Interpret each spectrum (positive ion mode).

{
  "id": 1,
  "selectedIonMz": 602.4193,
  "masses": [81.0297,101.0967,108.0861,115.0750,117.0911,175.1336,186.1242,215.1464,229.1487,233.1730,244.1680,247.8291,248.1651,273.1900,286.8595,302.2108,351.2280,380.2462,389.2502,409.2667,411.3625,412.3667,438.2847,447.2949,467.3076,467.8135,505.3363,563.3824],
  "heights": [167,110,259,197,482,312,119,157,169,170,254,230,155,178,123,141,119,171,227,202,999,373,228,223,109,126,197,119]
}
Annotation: Low-mass fragments fit 117.0911 C6H13O2+, 115.0750 C6H11O2+. Eluted at 9.0 min.

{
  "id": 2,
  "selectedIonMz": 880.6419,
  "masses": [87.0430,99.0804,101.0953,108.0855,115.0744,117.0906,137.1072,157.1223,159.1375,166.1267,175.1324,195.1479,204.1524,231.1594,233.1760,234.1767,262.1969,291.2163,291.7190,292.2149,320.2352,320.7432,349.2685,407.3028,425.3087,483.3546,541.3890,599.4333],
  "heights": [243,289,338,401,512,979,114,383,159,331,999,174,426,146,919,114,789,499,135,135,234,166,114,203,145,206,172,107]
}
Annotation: Low-mass fragments fit 159.1375 C9H19O2+, 157.1223 C9H17O2+, 99.0804 C6H11O+. Eluted at 9.0 min.

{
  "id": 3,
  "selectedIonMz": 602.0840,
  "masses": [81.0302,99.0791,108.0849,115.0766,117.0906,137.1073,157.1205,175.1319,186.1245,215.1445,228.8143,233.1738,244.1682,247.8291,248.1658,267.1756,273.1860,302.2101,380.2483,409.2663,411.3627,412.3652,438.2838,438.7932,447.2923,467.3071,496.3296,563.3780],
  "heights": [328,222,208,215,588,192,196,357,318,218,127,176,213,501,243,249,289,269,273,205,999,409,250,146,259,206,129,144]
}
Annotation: Low-mass fragments fit 137.1073 C8H13N2+. Eluted at 9.0 min.

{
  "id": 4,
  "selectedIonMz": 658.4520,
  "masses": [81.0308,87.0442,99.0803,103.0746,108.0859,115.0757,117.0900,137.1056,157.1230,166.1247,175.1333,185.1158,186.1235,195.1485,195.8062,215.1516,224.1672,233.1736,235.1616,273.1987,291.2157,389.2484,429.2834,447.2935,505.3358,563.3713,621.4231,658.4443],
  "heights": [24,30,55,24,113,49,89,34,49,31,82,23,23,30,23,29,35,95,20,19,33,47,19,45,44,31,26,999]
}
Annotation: Low-mass fragments fit 115.0757 C6H11O2+, 99.0803 C6H11O+, 87.0442 C4H7O2+. Eluted at 9.0 min.

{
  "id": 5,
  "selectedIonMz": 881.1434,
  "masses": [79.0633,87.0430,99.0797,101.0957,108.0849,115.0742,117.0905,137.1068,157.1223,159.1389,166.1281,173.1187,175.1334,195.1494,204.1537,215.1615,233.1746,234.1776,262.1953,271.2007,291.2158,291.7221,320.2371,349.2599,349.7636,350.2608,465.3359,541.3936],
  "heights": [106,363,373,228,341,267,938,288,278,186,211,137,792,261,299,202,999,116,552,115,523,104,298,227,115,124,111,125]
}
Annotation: Low-mass fragments fit 157.1223 C9H17O2+, 137.1068 C8H13N2+. Eluted at 9.0 min.

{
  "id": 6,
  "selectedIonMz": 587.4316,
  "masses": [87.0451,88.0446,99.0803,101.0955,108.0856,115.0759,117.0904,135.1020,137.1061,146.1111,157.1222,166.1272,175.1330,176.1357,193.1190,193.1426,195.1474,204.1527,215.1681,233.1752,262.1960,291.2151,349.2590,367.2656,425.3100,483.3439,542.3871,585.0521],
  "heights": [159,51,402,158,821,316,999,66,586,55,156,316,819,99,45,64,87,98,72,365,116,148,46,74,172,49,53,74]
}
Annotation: Low-mass fragments fit 157.1222 C9H17O2+, 115.0759 C6H11O2+, 99.0803 C6H11O+. Eluted at 9.0 min.

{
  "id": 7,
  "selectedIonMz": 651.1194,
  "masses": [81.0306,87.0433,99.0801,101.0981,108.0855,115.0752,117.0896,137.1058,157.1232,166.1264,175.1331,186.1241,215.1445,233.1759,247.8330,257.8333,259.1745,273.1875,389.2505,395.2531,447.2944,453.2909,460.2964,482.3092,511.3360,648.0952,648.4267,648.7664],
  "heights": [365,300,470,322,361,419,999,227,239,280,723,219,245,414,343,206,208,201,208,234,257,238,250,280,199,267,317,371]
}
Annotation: Low-mass fragments fit 115.0752 C6H11O2+, 99.0801 C6H11O+, 87.0433 C4H7O2+. Eluted at 9.0 min.

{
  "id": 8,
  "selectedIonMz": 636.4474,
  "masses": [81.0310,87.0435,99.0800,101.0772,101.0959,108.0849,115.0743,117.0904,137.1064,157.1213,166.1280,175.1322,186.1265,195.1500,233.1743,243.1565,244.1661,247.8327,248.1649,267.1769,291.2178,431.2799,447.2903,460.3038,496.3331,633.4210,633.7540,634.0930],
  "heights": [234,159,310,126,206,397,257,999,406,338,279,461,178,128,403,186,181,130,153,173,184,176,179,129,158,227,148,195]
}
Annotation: Low-mass fragments fit 137.1064 C8H13N2+, 101.0959 C6H13O+, 87.0435 C4H7O2+. Eluted at 9.1 min.

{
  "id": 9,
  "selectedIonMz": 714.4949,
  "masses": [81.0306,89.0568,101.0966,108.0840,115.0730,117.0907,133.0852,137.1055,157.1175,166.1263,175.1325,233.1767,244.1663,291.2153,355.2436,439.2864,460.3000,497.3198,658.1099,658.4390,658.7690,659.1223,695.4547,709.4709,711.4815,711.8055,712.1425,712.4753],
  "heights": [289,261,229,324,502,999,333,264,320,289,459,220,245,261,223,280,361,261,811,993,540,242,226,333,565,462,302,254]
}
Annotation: Low-mass fragments fit 117.0907 C6H13O2+, 101.0966 C6H13O+. Eluted at 9.1 min.

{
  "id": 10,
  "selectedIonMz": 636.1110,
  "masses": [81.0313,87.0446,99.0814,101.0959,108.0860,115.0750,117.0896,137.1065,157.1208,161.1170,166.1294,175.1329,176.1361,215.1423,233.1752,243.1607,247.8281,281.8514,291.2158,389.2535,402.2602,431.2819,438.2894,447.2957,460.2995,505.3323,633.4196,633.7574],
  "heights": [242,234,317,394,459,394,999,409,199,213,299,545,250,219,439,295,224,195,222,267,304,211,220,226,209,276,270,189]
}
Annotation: Low-mass fragments fit 137.1065 C8H13N2+, 115.0750 C6H11O2+, 101.0959 C6H13O+. Eluted at 9.1 min.

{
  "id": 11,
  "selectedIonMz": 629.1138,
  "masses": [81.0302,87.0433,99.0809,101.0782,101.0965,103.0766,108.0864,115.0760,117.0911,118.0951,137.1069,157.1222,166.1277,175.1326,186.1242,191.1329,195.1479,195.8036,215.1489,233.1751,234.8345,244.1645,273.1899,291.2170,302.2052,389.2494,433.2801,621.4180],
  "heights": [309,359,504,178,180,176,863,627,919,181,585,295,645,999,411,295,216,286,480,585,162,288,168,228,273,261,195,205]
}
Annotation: Low-mass fragments fit 137.1069 C8H13N2+, 117.0911 C6H13O2+, 99.0809 C6H11O+. Eluted at 9.1 min.

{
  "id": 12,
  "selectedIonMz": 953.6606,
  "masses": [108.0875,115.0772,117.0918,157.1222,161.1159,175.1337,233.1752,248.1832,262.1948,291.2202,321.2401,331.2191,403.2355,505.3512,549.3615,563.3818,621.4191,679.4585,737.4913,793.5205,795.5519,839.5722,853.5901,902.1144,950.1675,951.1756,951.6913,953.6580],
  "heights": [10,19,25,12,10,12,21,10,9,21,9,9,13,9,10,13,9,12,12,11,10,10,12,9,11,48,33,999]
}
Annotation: Low-mass fragments fit 157.1222 C9H17O2+. Eluted at 9.1 min.

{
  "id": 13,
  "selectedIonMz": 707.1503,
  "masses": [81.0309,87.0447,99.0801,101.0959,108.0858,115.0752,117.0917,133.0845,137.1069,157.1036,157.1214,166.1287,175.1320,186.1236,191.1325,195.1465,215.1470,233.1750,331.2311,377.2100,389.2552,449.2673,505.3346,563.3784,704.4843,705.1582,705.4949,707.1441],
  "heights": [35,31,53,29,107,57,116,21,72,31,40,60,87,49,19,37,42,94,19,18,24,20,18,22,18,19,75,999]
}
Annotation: Low-mass fragments fit 137.1069 C8H13N2+, 115.0752 C6H11O2+, 99.0801 C6H11O+. Eluted at 9.1 min.

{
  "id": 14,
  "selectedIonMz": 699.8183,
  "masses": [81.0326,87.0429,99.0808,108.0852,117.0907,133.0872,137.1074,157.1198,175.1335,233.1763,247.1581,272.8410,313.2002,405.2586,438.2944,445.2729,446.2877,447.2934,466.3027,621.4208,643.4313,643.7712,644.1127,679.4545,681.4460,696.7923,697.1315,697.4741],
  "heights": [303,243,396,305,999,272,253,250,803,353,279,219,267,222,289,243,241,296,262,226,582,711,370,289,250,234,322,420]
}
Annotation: Low-mass fragments fit 137.1074 C8H13N2+, 117.0907 C6H13O2+, 99.0808 C6H11O+. Eluted at 9.1 min.

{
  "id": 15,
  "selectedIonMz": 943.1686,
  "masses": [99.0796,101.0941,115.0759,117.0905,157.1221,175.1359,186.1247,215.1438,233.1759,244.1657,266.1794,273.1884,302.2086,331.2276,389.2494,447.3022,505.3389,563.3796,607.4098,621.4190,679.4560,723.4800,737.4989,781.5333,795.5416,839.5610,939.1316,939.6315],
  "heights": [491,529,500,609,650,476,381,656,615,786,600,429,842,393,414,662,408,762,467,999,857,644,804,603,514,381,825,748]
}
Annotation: Low-mass fragments fit 157.1221 C9H17O2+, 115.0759 C6H11O2+. Eluted at 9.1 min.

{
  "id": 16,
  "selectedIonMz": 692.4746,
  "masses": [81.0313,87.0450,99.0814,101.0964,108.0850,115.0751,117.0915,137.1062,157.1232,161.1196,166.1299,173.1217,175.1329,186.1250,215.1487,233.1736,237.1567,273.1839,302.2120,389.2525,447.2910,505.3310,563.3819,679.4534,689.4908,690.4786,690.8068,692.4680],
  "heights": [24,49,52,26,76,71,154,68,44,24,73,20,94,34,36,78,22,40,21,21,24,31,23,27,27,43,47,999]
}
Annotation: Low-mass fragments fit 117.0915 C6H13O2+, 115.0751 C6H11O2+, 101.0964 C6H13O+. Eluted at 9.1 min.

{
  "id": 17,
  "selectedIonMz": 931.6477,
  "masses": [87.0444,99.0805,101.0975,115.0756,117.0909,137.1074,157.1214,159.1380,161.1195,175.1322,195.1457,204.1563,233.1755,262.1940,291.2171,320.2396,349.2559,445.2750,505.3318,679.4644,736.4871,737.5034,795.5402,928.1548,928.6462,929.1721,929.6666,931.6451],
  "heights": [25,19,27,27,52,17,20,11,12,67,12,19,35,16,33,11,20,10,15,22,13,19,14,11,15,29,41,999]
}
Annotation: Low-mass fragments fit 117.0909 C6H13O2+, 115.0756 C6H11O2+, 87.0444 C4H7O2+. Eluted at 9.1 min.

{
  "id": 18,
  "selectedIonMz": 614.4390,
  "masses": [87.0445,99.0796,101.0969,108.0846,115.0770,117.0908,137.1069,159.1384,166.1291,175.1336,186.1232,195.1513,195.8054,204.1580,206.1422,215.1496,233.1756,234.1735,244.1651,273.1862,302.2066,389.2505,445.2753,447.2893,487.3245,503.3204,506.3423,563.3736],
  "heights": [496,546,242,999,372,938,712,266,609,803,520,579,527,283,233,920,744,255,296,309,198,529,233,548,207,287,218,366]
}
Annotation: Low-mass fragments fit 137.1069 C8H13N2+, 117.0908 C6H13O2+, 87.0445 C4H7O2+. Eluted at 9.1 min.

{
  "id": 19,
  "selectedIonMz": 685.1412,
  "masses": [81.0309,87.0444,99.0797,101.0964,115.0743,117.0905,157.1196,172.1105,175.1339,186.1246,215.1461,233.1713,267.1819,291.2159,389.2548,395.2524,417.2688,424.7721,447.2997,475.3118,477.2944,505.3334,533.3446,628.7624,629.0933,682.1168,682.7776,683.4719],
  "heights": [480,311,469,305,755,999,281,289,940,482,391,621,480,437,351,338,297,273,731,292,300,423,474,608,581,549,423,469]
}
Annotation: Low-mass fragments fit 101.0964 C6H13O+, 87.0444 C4H7O2+. Eluted at 9.2 min.
